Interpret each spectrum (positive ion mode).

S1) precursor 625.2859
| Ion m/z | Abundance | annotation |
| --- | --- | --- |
| 253.1287 | 100 | C11H17N4O3+ |
| 156.0767 | 37 | C6H10N3O2+ |
| 159.0917 | 28 | C10H11N2+ |
| 235.1184 | 27 | C11H15N4O2+ |
| 134.0251 | 27 |  |
| 126.0527 | 27 |  |
| 129.1031 | 24 | C6H13N2O+ |
| 110.0688 | 22 | C5H8N3+ |
| 254.1301 | 19 |  |
| 625.2866 | 19 | C33H37N8O5+ (precursor) |
| 356.1399 | 19 |  |
| 182.0831 | 18 |  |
| 373.1630 | 18 |  |
| 183.0784 | 17 | C13H11O+ |
| 130.0647 | 17 | C9H8N+ |
| 532.8770 | 16 |  |
| 589.3106 | 16 |  |
| 237.1156 | 15 | C7H17N4O5+ |
Result: Ion formula probably C33H37N8O5+. Observed at 5.6 min.
Chance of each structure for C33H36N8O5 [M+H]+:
NC(Cc1c[nH]c2ccccc12)C(=O)NC(Cc1c[nH]c2ccccc12)C(=O)N1CCCC1C(=O)NC(Cc1cnc[nH]1)C(=O)O (in silico), p=11%
other, p=89%

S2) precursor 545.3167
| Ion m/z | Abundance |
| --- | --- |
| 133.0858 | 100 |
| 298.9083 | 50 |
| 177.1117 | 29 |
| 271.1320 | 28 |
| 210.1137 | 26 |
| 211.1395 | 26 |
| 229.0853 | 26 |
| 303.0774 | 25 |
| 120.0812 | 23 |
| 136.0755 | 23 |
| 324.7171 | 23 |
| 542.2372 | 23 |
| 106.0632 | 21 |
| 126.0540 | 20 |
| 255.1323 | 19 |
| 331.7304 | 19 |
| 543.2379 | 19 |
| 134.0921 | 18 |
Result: Unknown. Observed at 5.7 min.

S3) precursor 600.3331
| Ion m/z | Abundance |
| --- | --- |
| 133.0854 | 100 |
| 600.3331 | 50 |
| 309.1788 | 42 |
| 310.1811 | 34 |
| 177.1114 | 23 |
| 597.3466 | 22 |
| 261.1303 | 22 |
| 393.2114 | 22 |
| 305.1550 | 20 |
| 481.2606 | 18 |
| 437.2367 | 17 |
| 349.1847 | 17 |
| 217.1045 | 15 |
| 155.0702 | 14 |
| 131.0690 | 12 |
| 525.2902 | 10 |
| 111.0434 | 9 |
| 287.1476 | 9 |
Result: Candidate ion formulas, none certain: C30H50NO11+ 0.15. Observed at 5.7 min.

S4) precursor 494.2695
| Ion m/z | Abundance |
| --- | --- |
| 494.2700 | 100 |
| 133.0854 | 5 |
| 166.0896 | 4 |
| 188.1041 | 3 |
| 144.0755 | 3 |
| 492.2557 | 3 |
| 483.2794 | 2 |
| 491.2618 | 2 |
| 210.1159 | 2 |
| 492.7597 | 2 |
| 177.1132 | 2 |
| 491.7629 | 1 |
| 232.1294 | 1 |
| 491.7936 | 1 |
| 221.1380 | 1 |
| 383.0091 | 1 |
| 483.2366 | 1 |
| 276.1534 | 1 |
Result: Candidate ion formulas, none certain: C30H40NO3S+ 0.11. Observed at 5.8 min.

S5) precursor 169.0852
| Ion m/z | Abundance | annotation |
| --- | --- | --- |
| 169.0859 | 100 | C9H13O3+ (precursor) |
| 140.0459 | 83 |  |
| 97.0274 | 30 | C5H5O2+ |
| 95.0476 | 19 | C6H7O+ |
| 123.0799 | 18 | C8H11O+ |
| 112.0505 | 17 |  |
| 108.0561 | 15 |  |
| 151.0744 | 15 | C9H11O2+ |
| 105.0439 | 10 |  |
| 109.0635 | 10 | C7H9O+ |
| 119.0482 | 9 | C8H7O+ |
| 141.0904 | 6 | C8H13O2+ |
| 125.0225 | 6 | C6H5O3+ |
| 127.0377 | 6 | C6H7O3+ |
| 122.0346 | 6 |  |
| 99.0791 | 5 | C6H11O+ |
| 103.0517 | 4 | C8H7+ |
| 99.0428 | 4 | C5H7O2+ |
Result: Tentatively Annularin E, CCCc1cc(OC)cc(=O)o1 (C9H12O3, [M+H]+). Observed at 6.2 min.
Chance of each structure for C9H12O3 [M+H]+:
Annularin E, CCCc1cc(OC)cc(=O)o1, p=65%
2-methoxy-6-propylpyran-4-one, CCCc1cc(=O)cc(OC)o1, p=3%
other, p=32%

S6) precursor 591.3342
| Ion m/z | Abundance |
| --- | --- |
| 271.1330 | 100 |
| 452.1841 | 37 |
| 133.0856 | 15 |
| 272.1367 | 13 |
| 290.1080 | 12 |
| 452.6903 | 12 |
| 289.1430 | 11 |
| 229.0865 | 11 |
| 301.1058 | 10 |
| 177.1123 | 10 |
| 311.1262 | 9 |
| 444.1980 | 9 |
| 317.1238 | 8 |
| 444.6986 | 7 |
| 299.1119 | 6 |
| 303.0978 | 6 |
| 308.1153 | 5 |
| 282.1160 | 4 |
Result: Candidate ion formulas, none certain: C29H51O12+ 0.26. Observed at 6.4 min.

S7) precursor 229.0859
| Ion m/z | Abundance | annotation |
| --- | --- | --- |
| 105.0322 | 100 | C7H5O+ |
| 123.0433 | 12 | C7H7O2+ |
| 137.0226 | 11 | C7H5O3+ |
| 106.0359 | 9 |  |
| 109.0273 | 8 | C6H5O2+ |
| 95.0476 | 7 | C6H7O+ |
| 128.0617 | 6 |  |
| 173.0558 | 6 |  |
| 164.0489 | 6 |  |
| 182.0582 | 6 |  |
| 183.0787 | 5 | C13H11O+ |
| 129.0685 | 5 | C10H9+ |
| 181.0966 | 5 |  |
| 115.0530 | 4 | C9H7+ |
| 165.0703 | 4 | C13H9+ |
| 154.0762 | 2 |  |
| 156.0320 | 2 |  |
| 137.0406 | 2 |  |
Result: Likely formula C14H12O3 ([M+H]+, ion C14H13O3+). Observed at 6.4 min.

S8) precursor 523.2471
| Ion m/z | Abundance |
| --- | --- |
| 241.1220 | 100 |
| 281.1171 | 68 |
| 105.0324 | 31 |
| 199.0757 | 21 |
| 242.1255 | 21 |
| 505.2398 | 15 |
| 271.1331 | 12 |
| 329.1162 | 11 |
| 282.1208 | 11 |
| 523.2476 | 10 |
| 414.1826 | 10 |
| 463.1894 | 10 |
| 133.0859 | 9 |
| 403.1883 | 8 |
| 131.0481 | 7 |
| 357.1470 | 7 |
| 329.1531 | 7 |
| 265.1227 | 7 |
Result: Candidate ion formulas, none certain: C34H35O5+ 0.55; C22H39N2O12+ 0.35. Assuming C34H35O5+: fragments: 505.2398 C34H33O4+, 463.1894 C31H27O4+, 403.1883 C26H27O4+, 357.1470 C24H21O3+, 329.1531 C23H21O2+, 329.1162 C22H17O3+, 281.1171 C18H17O3+, 271.1331 C17H19O3+, 265.1227 C18H17O2+, 241.1220 C16H17O2+, 199.0757 C13H11O2+, 131.0481 C9H7O+, 105.0324 C7H5O+. Precursor loses H2O to 505.2398. Observed at 6.5 min.

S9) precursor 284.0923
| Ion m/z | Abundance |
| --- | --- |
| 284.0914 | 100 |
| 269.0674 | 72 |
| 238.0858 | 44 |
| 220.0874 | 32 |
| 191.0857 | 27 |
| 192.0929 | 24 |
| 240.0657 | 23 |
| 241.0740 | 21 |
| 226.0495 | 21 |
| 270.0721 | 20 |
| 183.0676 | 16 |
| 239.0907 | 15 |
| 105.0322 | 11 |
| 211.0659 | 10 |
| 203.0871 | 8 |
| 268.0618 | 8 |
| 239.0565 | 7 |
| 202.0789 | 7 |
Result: Candidate ion formulas, none certain: C16H14NO4+ 0.45. Precursor loses CH2O2 to 238.0858. Observed at 6.5 min.

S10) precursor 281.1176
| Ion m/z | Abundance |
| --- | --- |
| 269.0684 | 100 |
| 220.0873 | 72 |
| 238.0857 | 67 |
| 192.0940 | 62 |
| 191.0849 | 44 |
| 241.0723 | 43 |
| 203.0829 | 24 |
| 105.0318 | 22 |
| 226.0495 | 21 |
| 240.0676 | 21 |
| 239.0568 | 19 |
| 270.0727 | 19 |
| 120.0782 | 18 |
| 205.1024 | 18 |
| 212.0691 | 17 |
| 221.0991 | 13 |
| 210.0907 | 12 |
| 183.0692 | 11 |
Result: Ion formula probably C18H17O3+. Some main peaks are unassigned, so the spectrum may be mixed. Observed at 6.5 min.

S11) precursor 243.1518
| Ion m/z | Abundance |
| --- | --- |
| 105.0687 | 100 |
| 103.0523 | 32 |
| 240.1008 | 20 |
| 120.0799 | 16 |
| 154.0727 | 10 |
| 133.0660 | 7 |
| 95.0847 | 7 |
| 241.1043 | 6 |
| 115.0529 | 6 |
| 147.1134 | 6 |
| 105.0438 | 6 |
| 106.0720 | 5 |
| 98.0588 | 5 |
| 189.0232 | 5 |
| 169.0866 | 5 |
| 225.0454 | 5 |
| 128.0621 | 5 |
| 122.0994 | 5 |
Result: Candidate ion formulas, none certain: C12H23N2OS+ 0.14. Observed at 6.6 min.

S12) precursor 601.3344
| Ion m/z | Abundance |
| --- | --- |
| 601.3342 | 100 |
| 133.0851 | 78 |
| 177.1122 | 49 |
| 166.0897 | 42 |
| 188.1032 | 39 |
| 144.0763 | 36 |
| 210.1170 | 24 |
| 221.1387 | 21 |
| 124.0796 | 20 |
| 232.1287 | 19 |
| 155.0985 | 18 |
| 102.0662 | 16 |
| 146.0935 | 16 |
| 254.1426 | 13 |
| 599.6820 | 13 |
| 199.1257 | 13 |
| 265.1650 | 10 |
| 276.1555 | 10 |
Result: Candidate ion formulas, none certain: C27H54O12P+ 0.08. Observed at 6.7 min.

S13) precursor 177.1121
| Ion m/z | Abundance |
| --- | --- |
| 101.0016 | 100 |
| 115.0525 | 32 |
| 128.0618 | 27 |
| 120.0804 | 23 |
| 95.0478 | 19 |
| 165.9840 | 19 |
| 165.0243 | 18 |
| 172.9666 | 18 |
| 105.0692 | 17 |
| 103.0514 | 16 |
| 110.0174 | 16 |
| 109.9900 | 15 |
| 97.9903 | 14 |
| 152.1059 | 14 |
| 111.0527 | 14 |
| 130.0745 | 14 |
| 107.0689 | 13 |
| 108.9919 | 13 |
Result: Fragments with one fitting formula: 107.0689 C4H11O3+. Observed at 7.0 min.

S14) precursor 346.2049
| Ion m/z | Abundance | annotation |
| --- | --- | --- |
| 95.0839 | 100 |  |
| 102.0535 | 94 | C4H8NO2+ |
| 257.1568 | 74 |  |
| 328.1933 | 70 |  |
| 101.0403 | 52 |  |
| 109.1001 | 40 | C8H13+ |
| 300.1990 | 33 |  |
| 107.0841 | 31 |  |
| 113.0404 | 28 |  |
| 282.1889 | 28 |  |
| 239.1457 | 26 |  |
| 173.1320 | 25 | C13H17+ |
| 329.1949 | 24 |  |
| 346.2042 | 21 | C17H29N3NaO3+ (precursor) |
| 115.0563 | 20 |  |
| 133.1000 | 18 | C10H13+ |
| 119.0838 | 17 |  |
| 149.1321 | 16 | C11H17+ |
Result: Ion formula probably C17H29N3NaO3+. This ion alone may not settle the call. Observed at 7.0 min.

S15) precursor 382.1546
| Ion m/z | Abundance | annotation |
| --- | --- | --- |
| 182.0495 | 100 | C6H8N5S+ |
| 250.1118 | 92 | C11H16N5S+ (piece *n1cnc2c(NCC=C(C)C)nc(SC)nc21) |
| 194.0496 | 27 | C7H8N5S+ |
| 382.1537 | 15 | C16H24N5O4S+ (precursor) |
| 251.1141 | 10 |  |
| 183.0519 | 6 |  |
| 134.0451 | 6 |  |
| 184.0459 | 4 | C5H6N5O3+ |
| 252.1082 | 4 |  |
| 195.0520 | 3 |  |
| 205.0830 | 2 |  |
Result: Likely CSc1nc(NCC=C(C)C)c2ncn(C3OC(CO)C(O)C3O)c2n1 (C16H23N5O4S, [M+H]+). Likely class: Purine nucleosides. Observed at 7.1 min.
Chance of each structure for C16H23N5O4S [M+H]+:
CSc1nc(NCC=C(C)C)c2ncn(C3OC(CO)C(O)C3O)c2n1, p=75%
other, p=25%

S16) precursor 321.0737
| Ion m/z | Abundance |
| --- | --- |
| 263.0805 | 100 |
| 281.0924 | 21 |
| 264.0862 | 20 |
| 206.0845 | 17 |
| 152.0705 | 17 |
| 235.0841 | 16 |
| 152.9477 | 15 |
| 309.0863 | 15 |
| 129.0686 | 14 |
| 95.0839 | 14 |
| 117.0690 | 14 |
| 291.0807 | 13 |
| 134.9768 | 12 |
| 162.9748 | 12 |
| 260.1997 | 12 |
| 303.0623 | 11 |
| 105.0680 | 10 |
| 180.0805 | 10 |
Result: Ion formula probably C17H14NaO5+. This ion alone may not settle the call. Some main peaks are unassigned, so the spectrum may be mixed. Observed at 7.5 min.

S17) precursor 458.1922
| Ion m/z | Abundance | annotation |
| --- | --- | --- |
| 151.0383 | 100 | C8H7O3+ |
| 458.1917 | 86 | C23H28N3O7+ (precursor) |
| 322.1758 | 86 |  |
| 137.0225 | 20 | C7H5O3+ |
| 225.1234 | 16 |  |
| 206.0811 | 14 | C11H12NO3+ |
| 323.1790 | 14 |  |
| 208.0963 | 12 | C11H14NO3+ |
| 98.0952 | 11 | C6H12N+ |
| 251.1388 | 9 |  |
| 172.1444 | 8 | C8H18N3O+ |
| 115.1221 | 8 | C6H15N2+ |
| 152.0420 | 8 |  |
| 234.0759 | 8 | C12H12NO4+ |
| 155.1171 | 4 |  |
| 308.1611 | 4 |  |
| 115.0856 | 3 |  |
| 305.1505 | 3 |  |
Result: Likely formula C23H27N3O7 ([M+H]+, ion C23H28N3O7+). A better scan would help confirm this. Observed at 7.6 min.

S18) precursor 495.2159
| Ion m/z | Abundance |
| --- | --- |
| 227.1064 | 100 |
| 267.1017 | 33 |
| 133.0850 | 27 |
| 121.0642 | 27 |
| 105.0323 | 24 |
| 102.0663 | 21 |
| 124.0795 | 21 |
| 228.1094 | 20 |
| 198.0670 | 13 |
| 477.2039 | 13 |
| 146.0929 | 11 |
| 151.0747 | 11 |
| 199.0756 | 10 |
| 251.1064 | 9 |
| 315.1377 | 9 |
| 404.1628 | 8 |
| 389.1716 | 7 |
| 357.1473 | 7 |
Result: Candidate ion formulas, none certain: C23H36NaO10+ 0.19. Precursor loses H2O to 477.2039. Observed at 7.7 min.

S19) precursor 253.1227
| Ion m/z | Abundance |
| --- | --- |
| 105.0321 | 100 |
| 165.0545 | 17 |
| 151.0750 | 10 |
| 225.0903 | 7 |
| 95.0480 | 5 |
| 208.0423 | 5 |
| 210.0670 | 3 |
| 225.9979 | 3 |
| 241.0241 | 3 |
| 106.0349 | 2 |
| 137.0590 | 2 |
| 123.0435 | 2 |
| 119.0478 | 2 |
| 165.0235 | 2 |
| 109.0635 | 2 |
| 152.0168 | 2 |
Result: Candidate ion formulas, none certain: C17H17O2+ 0.19. Observed at 7.7 min.

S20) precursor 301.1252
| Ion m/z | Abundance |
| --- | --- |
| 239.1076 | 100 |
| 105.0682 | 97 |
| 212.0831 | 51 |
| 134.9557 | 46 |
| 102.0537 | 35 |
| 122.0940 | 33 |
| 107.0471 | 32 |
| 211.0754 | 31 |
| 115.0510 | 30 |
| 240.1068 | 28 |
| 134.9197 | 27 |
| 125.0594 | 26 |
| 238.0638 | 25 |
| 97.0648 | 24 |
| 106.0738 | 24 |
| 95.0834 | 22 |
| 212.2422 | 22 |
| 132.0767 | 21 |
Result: Fragments with one fitting formula: 102.0537 C4H8NO2+. Observed at 7.7 min.

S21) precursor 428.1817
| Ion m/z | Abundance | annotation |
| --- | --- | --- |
| 308.1605 | 100 |  |
| 121.0275 | 81 | C7H5O2+ |
| 428.1813 | 72 | C22H26N3O6+ (precursor) |
| 137.0225 | 50 | C7H5O3+ |
| 209.1283 | 31 | C11H17N2O2+ |
| 192.0657 | 20 | C10H10NO3+ |
| 172.1444 | 17 | C8H18N3O+ |
| 309.1626 | 16 |  |
| 192.1019 | 15 | C11H14NO2+ |
| 98.0951 | 12 | C6H12N+ |
| 115.1218 | 10 | C6H15N2+ |
| 235.1440 | 9 |  |
| 220.0612 | 9 |  |
| 291.1329 | 9 |  |
| 115.0856 | 7 | C5H11N2O+ |
| 155.1167 | 7 | C8H15N2O+ |
| 122.0314 | 6 |  |
| 292.1659 | 6 |  |
Result: Likely formula C22H25N3O6 ([M+H]+, ion C22H26N3O6+). Likely class: Benzene and substituted derivatives. Observed at 7.8 min.
Chance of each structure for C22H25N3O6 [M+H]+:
CC1OC(c2cccc(O)c2O)=NC1C(=O)NCCCCNC(=O)c1ccccc1O (in silico), p=20%
other, p=80%

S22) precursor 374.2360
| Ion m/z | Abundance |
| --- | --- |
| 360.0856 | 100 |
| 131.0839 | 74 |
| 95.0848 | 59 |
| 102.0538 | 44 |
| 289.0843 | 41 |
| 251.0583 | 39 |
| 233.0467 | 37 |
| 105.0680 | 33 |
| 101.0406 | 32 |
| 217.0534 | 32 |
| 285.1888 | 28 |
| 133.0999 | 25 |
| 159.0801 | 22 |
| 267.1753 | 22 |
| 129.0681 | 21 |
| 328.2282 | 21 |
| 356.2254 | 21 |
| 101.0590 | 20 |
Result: Precursor loses H2O to 356.2254, CH2O2 to 328.2282. Fragments with one fitting formula: 102.0538 C4H8NO2+. Observed at 7.8 min.

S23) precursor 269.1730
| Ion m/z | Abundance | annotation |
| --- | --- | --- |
| 105.0320 | 100 | C7H5O+ |
| 123.0434 | 19 | C7H7O2+ |
| 137.0216 | 10 | C7H5O3+ |
| 229.0867 | 10 |  |
| 179.0690 | 9 |  |
| 181.0755 | 8 |  |
| 106.0364 | 7 |  |
| 95.0843 | 6 | C7H11+ |
| 209.0689 | 5 |  |
| 95.0476 | 5 | C6H7O+ |
| 200.1992 | 4 |  |
| 165.0700 | 4 |  |
| 227.0822 | 4 |  |
| 183.0800 | 3 |  |
| 225.0493 | 3 |  |
| 154.0669 | 3 |  |
| 105.0699 | 3 |  |
| 153.0721 | 3 |  |
Result: Ion formula probably C15H25O4+. Observed at 8.0 min.
Chance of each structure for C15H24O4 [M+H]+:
bis(tert-butylperoxy)methylbenzene, CC(C)(C)OOC(OOC(C)(C)C)c1ccccc1, p=14%
[3-ethoxy-2-(3-methoxy-3-methylbutoxy)phenyl]methanol, CCOc1cccc(CO)c1OCCC(C)(C)OC, p=4%
CCOc1cccc(CO)c1OCC(C)(O)C(C)C, p=3%
other, p=79%

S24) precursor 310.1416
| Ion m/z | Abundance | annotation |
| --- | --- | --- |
| 270.1483 | 100 |  |
| 120.0804 | 53 | C8H10N+ |
| 136.9732 | 28 |  |
| 282.0508 | 24 |  |
| 254.0569 | 23 |  |
| 229.0855 | 18 | C11H17O3S+ |
| 271.0599 | 15 |  |
| 152.9433 | 15 |  |
| 294.1499 | 14 |  |
| 271.1520 | 14 |  |
| 228.0995 | 13 | C14H14NO2+ |
| 131.0483 | 11 | C9H7O+ |
| 154.9837 | 10 |  |
| 210.0905 | 9 | C14H12NO+ |
| 300.0629 | 9 |  |
| 183.0794 | 8 | C13H11O+ |
| 125.0576 | 8 | C7H9O2+ |
| 139.1083 | 7 |  |
Result: Ion formula probably C16H24NO3S+. A better scan would help confirm this. Observed at 8.1 min.

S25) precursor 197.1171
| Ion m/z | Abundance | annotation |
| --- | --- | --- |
| 197.1172 | 100 | C11H17O3+ (precursor) |
| 140.0464 | 52 |  |
| 95.0474 | 24 | C6H7O+ |
| 97.0273 | 22 | C5H5O2+ |
| 165.0692 | 12 |  |
| 119.0848 | 12 | C9H11+ |
| 107.0479 | 10 | C7H7O+ |
| 96.0556 | 10 |  |
| 98.0586 | 9 |  |
| 154.0729 | 8 |  |
| 109.0637 | 8 | C7H9O+ |
| 127.0373 | 8 | C6H7O3+ |
| 115.0530 | 7 | C9H7+ |
| 137.0587 | 7 | C8H9O2+ |
| 105.0311 | 7 | C7H5O+ |
| 167.0855 | 6 |  |
| 169.1233 | 6 | C10H17O2+ |
| 112.0499 | 6 |  |
Result: Ion formula probably C11H17O3+. Observed at 8.2 min.
Chance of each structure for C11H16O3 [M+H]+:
2,6-Dimethoxy-4-propylphenol, CCCc1cc(OC)c(O)c(OC)c1, p=11%
other, p=89%

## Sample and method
Source: Photorhabdus or Xenorhabdus
MS platform: impact
Study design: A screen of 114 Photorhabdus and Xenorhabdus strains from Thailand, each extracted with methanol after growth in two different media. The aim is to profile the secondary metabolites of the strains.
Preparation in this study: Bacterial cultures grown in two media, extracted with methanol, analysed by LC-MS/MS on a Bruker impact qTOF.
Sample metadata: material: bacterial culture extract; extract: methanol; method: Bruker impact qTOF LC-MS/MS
Title: PhotoXeno Thai screen
Tags: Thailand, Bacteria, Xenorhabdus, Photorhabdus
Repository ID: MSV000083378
